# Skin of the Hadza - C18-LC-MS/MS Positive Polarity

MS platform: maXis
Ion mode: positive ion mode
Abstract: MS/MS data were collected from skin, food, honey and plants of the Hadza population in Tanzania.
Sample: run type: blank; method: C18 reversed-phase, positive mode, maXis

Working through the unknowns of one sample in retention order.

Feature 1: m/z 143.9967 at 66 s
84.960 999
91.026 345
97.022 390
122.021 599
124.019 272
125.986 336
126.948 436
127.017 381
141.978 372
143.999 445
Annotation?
Neutral losses: H2O to 125.986.

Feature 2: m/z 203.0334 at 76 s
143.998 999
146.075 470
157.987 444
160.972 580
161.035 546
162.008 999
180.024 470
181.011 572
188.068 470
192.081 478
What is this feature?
Unknown.

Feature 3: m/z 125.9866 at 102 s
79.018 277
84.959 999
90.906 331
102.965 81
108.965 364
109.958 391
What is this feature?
Reads as inorganic or metal-containing ion. A better scan would help confirm this.

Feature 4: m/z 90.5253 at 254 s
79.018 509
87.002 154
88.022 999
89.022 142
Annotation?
Not annotated.

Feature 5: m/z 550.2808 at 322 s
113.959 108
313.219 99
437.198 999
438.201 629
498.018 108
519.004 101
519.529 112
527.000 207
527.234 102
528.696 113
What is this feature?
Candidate ion formulas, none certain: C25H45NO10P+ (48% of fragment height).

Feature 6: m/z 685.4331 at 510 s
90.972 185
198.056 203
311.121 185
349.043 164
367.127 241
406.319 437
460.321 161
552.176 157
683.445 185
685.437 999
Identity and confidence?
Ion formula probably C42H63NaO4P+. Another ion of the same compound would help confirm this.

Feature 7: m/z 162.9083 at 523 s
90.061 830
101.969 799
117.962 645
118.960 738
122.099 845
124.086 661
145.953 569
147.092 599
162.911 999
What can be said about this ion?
Reads as inorganic or metal-containing ion. A better scan would help confirm this.

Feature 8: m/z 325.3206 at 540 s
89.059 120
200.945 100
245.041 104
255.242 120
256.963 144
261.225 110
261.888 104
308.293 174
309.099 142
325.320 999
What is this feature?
Neutral losses: NH3 to 308.293. By mass alone: 89.059 C4H9O2+. Possible markers: 89.059 (polyethylene glycol unit).

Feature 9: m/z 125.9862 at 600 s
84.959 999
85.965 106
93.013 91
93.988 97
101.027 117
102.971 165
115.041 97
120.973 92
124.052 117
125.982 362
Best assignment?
Reads as inorganic or metal-containing ion. A better scan would help confirm this.
